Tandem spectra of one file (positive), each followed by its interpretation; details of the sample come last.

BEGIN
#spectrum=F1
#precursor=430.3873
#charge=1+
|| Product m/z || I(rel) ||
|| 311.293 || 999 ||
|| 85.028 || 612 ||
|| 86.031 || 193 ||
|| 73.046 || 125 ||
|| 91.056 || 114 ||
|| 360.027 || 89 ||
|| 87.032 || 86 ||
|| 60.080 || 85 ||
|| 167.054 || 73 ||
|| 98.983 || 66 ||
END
Best ion formula, uncertain: C25H52NO4+. Confidence 0.80. Eluted at 748 s.
Annotated peaks: 60.080 C3H10N+; 85.028 C4H5O2+; 311.293 C20H39O2+ (loss of C5H13NO2)

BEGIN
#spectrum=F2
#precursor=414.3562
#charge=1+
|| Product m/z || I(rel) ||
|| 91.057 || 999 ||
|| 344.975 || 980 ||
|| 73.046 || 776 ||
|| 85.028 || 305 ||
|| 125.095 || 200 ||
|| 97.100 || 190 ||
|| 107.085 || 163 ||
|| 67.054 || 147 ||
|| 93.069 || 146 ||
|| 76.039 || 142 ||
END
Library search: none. No formula scored well. Small ions: 125.095 C8H13O+, 107.085 C8H11+, 97.100 C7H13+, 93.069 C7H9+, 85.028 C4H5O2+, 76.039 C2H6NO2+, 67.054 C5H7+. Eluted at 749 s.

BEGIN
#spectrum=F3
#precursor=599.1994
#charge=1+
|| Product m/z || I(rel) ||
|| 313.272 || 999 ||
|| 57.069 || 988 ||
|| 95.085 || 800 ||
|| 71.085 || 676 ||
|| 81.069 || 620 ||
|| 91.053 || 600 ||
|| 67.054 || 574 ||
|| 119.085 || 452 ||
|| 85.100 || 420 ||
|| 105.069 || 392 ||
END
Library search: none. Formula candidates: C24H41O13P2+ (100% of fragment height); C20H39O20+ (97% of fragment height). Small ions: 119.085 C9H11+, 105.069 C8H9+, 95.085 C7H11+, 91.053 C7H7+, 85.100 C6H13+, 81.069 C6H9+, 71.085 C5H11+, 67.054 C5H7+, 57.069 C4H9+. Commonly read as 91.053 (benzyl or tropylium), though other structures fit. Eluted at 749 s.

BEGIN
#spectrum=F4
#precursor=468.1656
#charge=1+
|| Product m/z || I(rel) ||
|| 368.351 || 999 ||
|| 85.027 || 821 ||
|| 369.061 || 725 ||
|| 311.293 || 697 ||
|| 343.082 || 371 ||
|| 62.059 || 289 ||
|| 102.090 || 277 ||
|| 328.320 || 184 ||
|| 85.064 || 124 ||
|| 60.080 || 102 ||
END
Best ion formula, uncertain: C21H27N5NaO4S+. This scan alone may not settle the call. Eluted at 749 s.

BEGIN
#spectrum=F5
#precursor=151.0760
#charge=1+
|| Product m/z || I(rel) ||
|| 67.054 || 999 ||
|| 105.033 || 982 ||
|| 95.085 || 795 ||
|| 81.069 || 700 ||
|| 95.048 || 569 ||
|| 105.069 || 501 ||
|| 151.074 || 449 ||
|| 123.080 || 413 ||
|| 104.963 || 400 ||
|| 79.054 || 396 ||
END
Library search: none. No formula scored well. Losses from the precursor: CO to 123.080. Small ions: 123.080 C8H11O+, 105.069 C8H9+, 95.085 C7H11+, 95.048 C6H7O+, 81.069 C6H9+, 79.054 C6H7+, 67.054 C5H7+. Eluted at 749 s.

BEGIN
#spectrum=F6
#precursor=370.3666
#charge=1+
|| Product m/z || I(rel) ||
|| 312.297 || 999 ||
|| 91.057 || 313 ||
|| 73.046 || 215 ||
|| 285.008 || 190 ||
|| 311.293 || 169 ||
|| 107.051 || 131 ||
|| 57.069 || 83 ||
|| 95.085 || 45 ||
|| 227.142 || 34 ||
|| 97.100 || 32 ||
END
Best ion formula, uncertain: C23H48NO2+. Much of the strong signal is not assigned to this ion. Eluted at 750 s.

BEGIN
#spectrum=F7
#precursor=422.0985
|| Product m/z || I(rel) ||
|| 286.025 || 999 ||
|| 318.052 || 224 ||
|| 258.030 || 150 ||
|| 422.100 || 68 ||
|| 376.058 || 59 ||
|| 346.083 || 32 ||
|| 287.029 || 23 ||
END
Best structure, with high confidence: O-Des[2-aminoethyl]-O-carboxymethyl dehydroamlodipine, CCOC(=O)c1c(COCC(=O)O)nc(C)c(C(=O)OC)c1-c1ccccc1Cl (C20H20ClNO7, [M+H]+). Eluted at 750 s.

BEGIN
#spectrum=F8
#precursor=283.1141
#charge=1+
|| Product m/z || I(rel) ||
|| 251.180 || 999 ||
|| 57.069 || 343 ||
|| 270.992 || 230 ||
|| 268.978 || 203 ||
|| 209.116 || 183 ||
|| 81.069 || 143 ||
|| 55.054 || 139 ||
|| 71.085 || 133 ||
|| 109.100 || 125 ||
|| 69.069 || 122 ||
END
Best ion formula, uncertain: C12H20NaO6+. This spectrum alone may not be enough to confirm it. Eluted at 750 s.

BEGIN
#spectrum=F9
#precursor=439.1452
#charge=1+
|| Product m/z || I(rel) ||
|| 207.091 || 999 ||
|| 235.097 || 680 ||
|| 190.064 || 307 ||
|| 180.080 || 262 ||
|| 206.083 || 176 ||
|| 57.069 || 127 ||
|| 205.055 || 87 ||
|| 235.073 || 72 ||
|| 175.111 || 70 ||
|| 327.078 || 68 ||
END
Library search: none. No formula scored well. Small ions: 57.069 C4H9+. Eluted at 750 s.

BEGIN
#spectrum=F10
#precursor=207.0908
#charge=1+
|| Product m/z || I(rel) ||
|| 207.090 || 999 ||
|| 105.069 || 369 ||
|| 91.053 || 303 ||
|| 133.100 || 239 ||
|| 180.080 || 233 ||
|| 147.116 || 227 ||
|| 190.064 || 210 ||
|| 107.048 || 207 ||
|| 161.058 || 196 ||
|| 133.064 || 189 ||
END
Best ion formula, uncertain: C14H11N2+. Eluted at 751 s.

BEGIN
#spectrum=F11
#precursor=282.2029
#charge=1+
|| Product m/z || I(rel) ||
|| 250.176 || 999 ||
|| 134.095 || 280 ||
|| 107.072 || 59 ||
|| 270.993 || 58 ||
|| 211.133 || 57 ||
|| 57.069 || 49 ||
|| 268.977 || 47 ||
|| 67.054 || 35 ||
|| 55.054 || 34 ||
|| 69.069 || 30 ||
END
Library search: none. Formula candidates: C14H29NNaO3+ (79% of fragment height). Losses from the precursor: CH4O to 250.176. Eluted at 751 s.

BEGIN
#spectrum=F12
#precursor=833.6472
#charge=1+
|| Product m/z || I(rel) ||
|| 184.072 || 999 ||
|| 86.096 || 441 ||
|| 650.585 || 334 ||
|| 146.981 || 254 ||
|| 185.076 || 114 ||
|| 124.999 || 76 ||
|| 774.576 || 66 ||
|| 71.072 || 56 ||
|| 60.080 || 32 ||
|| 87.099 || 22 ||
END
Best ion formula, uncertain: C47H91N2NaO6P+. Confidence 0.67. Eluted at 751 s.
Annotated peaks: 86.096 C5H12N+; 146.981 C2H5NaO4P+

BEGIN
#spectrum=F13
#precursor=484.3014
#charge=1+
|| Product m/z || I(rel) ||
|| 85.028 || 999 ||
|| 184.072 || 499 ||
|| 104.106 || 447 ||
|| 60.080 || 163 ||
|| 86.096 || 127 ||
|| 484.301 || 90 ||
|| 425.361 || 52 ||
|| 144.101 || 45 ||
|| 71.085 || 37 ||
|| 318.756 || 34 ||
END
Best ion formula, uncertain: C22H47NO8P+. Confidence 0.73. Eluted at 751 s.
Annotated peaks: 60.080 C3H10N+; 85.028 C4H5O2+; 86.096 C5H12N+; 104.106 C5H14NO+; 144.101 C7H14NO2+; 184.072 C5H15NO4P+; 484.301 C22H47NO8P+ precursor

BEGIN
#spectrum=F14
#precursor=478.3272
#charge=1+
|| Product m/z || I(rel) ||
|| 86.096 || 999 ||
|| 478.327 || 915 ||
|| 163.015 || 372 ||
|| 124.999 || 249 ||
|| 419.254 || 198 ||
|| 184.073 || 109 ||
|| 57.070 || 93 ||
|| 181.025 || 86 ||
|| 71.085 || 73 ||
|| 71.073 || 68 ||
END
Tentatively the lipid LPC 16:0 (C24H50NO7P, [M+H-H2O]+). Confidence 0.56. Eluted at 751 s.
Annotated peaks: 57.070 C4H9+; 71.085 C5H11+; 86.096 C5H12N+; 124.999 C2H6O4P+; 163.015 C5H8O4P+; 181.025 C5H10O5P+; 184.073 C5H15NO4P+; 419.254 C21H40O6P+ (loss of C3H9N); 478.327 C24H49NO6P+ precursor

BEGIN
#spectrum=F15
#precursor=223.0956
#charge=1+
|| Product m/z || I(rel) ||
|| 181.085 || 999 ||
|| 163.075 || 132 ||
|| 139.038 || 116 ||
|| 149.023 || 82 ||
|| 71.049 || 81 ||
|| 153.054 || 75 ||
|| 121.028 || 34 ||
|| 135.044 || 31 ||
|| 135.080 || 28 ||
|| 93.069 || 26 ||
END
The ion is C12H15O4+. Class: Fatty Acyls. Confidence 1.00. Eluted at 752 s.
Candidates for C12H16O5 [M+H-H2O]+, with the chance of each: CMPF, CCCc1oc(CCC(=O)O)c(C(=O)O)c1C, p=0.30; not listed, p=0.70
Annotated peaks: 71.049 C4H7O+ (loss of C8H8O3); 139.038 C7H7O3+ (loss of C5H8O); 149.023 C8H5O3+ (loss of C4H10O); 153.054 C8H9O3+ (loss of C4H6O); 163.075 C10H11O2+ (loss of C2H4O2); 181.085 C10H13O3+ (loss of C2H2O)

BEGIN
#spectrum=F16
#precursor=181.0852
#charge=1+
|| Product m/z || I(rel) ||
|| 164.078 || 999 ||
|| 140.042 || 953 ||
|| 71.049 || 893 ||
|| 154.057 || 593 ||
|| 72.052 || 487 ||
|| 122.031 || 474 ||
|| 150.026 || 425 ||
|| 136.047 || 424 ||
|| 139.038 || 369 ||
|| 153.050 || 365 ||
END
Best ion formula, uncertain: C10H13O3+. This scan alone may not settle the call. Much of the strong signal is not assigned to this ion. Eluted at 752 s.

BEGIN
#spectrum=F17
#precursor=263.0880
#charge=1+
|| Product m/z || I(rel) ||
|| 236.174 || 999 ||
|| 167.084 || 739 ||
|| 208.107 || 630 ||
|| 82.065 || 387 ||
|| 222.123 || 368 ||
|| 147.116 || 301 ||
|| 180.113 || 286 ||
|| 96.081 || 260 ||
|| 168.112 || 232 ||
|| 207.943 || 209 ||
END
The ion is C12H16NaO5+. This scan alone may not settle the call. Much of the strong signal is not assigned to this ion. Eluted at 753 s.

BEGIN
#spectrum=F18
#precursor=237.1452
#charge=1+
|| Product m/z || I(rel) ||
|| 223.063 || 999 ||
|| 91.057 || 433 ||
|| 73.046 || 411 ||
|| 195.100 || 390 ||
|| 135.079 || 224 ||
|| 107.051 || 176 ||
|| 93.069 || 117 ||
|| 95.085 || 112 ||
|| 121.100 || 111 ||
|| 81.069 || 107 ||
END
Likely siloxane background ion. Confidence 0.95. Eluted at 753 s.

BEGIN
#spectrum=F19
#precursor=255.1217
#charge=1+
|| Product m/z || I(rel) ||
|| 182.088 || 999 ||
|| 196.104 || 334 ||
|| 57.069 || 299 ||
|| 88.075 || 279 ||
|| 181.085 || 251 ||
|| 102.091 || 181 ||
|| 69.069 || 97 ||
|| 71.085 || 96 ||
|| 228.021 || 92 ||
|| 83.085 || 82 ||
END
The ion is C13H19O5+. This scan alone may not settle the call. Much of the strong signal is not assigned to this ion. Eluted at 753 s.

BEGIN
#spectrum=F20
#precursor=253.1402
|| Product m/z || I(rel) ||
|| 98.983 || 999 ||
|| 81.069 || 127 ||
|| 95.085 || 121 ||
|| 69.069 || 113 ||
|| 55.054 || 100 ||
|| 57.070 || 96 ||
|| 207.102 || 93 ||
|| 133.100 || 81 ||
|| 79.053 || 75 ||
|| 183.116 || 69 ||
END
Best ion formula, uncertain: C12H22NaO4+. This spectrum alone may not be enough to confirm it. Confidence 0.79. Eluted at 753 s.
Annotated peaks: 55.054 C4H7+ (loss of C8H15NaO4); 57.070 C4H9+ (loss of C8H13NaO4); 69.069 C5H9+ (loss of C7H13NaO4); 79.053 C6H7+ (loss of C6H15NaO4); 81.069 C6H9+ (loss of C6H13NaO4); 95.085 C7H11+ (loss of C5H11NaO4); 133.100 C10H13+ (loss of C2H9NaO4)

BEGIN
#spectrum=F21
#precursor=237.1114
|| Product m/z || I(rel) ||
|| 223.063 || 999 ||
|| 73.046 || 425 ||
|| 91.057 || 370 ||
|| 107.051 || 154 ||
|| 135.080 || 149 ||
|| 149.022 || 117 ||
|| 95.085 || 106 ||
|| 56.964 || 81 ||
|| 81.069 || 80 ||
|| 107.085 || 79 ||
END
Best ion formula, uncertain: C13H17O4+. This spectrum alone may not be enough to confirm it. Much of the strong signal is not assigned to this ion. Eluted at 754 s.

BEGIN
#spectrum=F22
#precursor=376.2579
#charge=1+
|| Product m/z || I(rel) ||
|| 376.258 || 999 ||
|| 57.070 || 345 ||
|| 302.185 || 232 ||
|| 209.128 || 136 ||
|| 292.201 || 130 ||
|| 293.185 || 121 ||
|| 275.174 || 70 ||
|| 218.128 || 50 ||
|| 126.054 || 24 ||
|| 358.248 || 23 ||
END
[M+H]+ of C21H33N3O3, probably CC(C)(C)C(=O)Nc1cc(NC(=O)C(C)(C)C)cc(NC(=O)C(C)(C)C)c1. Class: Benzene and substituted derivatives. Confidence 0.75. Eluted at 754 s.
Candidates for C21H33N3O3 [M+H]+, with the chance of each: CC(C)(C)C(=O)Nc1cc(NC(=O)C(C)(C)C)cc(NC(=O)C(C)(C)C)c1, p=0.75; not listed, p=0.25
Annotated peaks: 57.070 C4H9+ from *C(C)(C)C; 126.054 C6H8NO2+; 209.128 C11H17N2O2+ (loss of C10H17NO); 218.128 C12H16N3O+ (loss of C9H18O2); 292.201 C18H28O3+•; 302.185 C19H26O3+•; 376.258 C21H34N3O3+ precursor

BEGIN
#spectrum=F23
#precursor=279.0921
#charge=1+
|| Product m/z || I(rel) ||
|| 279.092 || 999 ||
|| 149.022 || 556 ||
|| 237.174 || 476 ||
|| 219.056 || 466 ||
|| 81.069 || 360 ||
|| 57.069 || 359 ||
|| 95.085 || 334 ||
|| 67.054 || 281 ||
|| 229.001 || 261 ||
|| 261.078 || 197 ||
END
Best ion formula, uncertain: C18H16OP+. This scan alone may not settle the call. Eluted at 754 s.

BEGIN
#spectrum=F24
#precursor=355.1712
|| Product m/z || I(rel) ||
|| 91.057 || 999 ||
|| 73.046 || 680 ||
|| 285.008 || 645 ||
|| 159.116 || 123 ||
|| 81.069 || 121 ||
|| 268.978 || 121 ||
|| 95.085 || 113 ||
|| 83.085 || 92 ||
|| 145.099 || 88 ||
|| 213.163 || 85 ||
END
Likely siloxane background ion. Confidence 0.95. Eluted at 754 s.

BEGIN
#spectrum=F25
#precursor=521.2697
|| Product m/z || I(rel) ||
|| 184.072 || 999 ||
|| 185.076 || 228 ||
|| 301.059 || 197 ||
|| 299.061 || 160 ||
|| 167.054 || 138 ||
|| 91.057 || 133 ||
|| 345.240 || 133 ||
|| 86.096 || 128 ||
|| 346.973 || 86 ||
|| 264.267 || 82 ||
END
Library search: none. No formula scored well. Small ions: 86.096 C5H12N+. Eluted at 755 s.

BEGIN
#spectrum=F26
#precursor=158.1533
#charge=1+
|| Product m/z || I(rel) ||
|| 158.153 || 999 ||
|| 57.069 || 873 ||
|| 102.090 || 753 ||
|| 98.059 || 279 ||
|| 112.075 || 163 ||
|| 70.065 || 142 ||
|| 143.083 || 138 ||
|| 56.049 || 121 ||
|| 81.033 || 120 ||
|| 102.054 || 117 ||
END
Ion C9H20NO+, likely [M+H]+ of C9H19NO; structure open. Confidence 0.72. Eluted at 755 s.
Annotated peaks: 56.049 C3H6N+ (loss of C6H14O); 57.069 C4H9+ (loss of C5H11NO); 70.065 C4H8N+ (loss of C5H12O); 102.090 C5H12NO+ (loss of C4H8); 158.153 C9H20NO+ precursor

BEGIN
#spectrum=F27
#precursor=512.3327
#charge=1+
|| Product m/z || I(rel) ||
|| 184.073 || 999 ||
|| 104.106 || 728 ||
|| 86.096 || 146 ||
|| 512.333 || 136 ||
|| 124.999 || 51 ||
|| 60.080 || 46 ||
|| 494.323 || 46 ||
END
Tentatively the lipid LPC 16:0;O (C24H50NO8P, [M+H]+). Confidence 0.99. Eluted at 755 s.
Annotated peaks: 60.080 C3H10N+; 86.096 C5H12N+; 104.106 C5H14NO+; 124.999 C2H6O4P+; 184.073 C5H15NO4P+; 512.333 C24H51NO8P+ precursor

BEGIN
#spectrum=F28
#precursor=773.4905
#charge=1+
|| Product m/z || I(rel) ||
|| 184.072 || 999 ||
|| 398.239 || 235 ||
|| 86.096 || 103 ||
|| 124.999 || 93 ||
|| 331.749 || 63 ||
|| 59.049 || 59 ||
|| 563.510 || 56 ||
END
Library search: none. No formula scored well. Small ions: 86.096 C5H12N+, 59.049 C3H7O+. Eluted at 755 s.

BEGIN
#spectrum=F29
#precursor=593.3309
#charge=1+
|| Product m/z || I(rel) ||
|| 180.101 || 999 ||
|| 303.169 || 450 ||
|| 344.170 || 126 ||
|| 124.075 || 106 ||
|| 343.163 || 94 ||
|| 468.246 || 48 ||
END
[M+H]+ of C33H44N4O6, probably Urobilinogen, CCC1=C(C)C(Cc2[nH]c(Cc3[nH]c(CC4NC(=O)C(C)=C4CC)c(C)c3CCC(=O)O)c(CCC(=O)O)c2C)NC1=O. Class: Tetrapyrroles and derivatives. Confidence 0.70. Eluted at 755 s.
Candidates for C33H44N4O6 [M+H]+, with the chance of each: Urobilinogen, CCC1=C(C)C(Cc2[nH]c(Cc3[nH]c(CC4NC(=O)C(C)=C4CC)c(C)c3CCC(=O)O)c(CCC(=O)O)c2C)NC1=O, p=0.70; CCC1=C(C)C(Cc2[nH]c(Cc3[nH]c(CC4NC(=O)C(CC)=C4C)c(C)c3CCC(=O)O)c(CCC(=O)O)c2C)NC1=O, p=0.06; not listed, p=0.24
Annotated peaks: 124.075 C7H10NO+; 180.101 C10H14NO2+; 303.169 C17H23N2O3+; 343.163 C19H23N2O4+; 344.170 C19H24N2O4+•; 468.246 C26H34N3O5+ (loss of C7H11NO)

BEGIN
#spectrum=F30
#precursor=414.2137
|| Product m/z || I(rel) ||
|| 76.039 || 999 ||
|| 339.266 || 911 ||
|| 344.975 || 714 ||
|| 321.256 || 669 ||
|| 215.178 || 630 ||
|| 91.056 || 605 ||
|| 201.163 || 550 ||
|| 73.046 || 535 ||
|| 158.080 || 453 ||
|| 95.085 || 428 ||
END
Ion C21H33KN3O3+, likely [M+K]+ of C21H33N3O3; structure open. Another ion of the same compound would help confirm this. Confidence 0.74. Eluted at 756 s.
Annotated peaks: 76.039 C2H6NO2+; 95.085 C7H11+; 158.080 C7H12NO3+; 201.163 C15H21+; 215.178 C16H23+ (loss of C5H10KN3O3)

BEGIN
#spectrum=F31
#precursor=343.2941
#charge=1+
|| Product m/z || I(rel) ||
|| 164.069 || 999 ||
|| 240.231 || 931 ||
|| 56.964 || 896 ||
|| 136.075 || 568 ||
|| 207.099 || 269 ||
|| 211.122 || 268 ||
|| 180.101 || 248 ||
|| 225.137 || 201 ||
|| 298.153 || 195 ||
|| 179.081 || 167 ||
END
The ion is C19H39N2O3+. This scan alone may not settle the call. Eluted at 756 s.

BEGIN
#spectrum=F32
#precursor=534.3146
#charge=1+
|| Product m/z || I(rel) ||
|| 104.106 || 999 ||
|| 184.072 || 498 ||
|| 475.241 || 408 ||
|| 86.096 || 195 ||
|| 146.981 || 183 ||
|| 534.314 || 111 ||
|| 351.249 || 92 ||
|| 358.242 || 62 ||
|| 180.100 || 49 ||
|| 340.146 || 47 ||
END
Tentatively the lipid LPC 16:0;O (C24H50NO8P, [M+Na]+). Confidence 0.96. Eluted at 757 s.
Annotated peaks: 86.096 C5H12N+; 104.106 C5H14NO+; 146.981 C2H5NaO4P+; 180.100 C10H14NO2+; 340.146 C11H28NNaO7P+ (loss of C13H22O); 475.241 C21H41NaO8P+ (loss of C3H9N); 534.314 C24H50NNaO8P+ precursor

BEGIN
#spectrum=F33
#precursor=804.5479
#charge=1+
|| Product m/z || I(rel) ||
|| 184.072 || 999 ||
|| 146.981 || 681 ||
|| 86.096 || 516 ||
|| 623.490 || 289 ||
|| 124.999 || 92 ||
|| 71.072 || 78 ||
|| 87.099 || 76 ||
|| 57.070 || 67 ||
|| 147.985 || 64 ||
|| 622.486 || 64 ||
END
Best ion formula, uncertain: C44H80NNaO8P+. Class: Glycerophospholipids. Confidence 0.88. Eluted at 757 s.
Annotated peaks: 57.070 C4H9+; 86.096 C5H12N+; 146.981 C2H5NaO4P+

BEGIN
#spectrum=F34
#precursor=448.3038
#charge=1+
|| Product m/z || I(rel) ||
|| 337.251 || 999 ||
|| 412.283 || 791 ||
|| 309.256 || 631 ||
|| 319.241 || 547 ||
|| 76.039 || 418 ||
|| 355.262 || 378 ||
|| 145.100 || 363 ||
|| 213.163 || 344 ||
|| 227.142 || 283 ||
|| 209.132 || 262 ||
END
Tentatively glycocholic acid, CC(CCC(=O)NCC(=O)O)C1CCC2C3C(O)CC4CC(O)CCC4(C)C3CC(O)C12C (C26H43NO6, [M+H-H2O]+). Class: Steroids and steroid derivatives. Confidence 0.60. Eluted at 757 s.
Candidates for C26H43NO6 [M+H-H2O]+, with the chance of each: glycocholic acid, CC(CCC(=O)NCC(=O)O)C1CCC2C3C(O)CC4CC(O)CCC4(C)C3CC(O)C12C, p=0.60; CC(CCC(=O)NCC(=O)O)C1CCC2C3(O)CCC4CC(O)CCC4(C)C3CC(O)C12C, p=0.05; not listed, p=0.35
Annotated peaks: 76.039 C2H6NO2+; 145.100 C11H13+; 209.132 C16H17+; 227.142 C16H19O+; 319.241 C24H31+ (loss of C2H11NO5)

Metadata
Sample origin: Homo sapiens
Acquired on: Orbitrap Fusion Lumos
Extract: cold ethanol protein precipitation
Method: C18 HSS T3, positive mode
Group: suite 1 material A
Material: plasma (NIST RM 8231 suite)
Title: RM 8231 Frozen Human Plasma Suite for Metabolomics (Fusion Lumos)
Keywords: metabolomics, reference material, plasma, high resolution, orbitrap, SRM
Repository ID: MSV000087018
